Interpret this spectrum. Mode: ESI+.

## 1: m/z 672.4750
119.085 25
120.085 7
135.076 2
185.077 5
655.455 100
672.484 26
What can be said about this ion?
Tentative composition C40H64NO7+. What was isolated is the M+2 isotope of that ion. Retention time: 38.2 min.

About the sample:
Source given for the study: vinegar
Instrument: Agilent 5977B,  TripleTOF5600
Material: commercial vinegar
Title: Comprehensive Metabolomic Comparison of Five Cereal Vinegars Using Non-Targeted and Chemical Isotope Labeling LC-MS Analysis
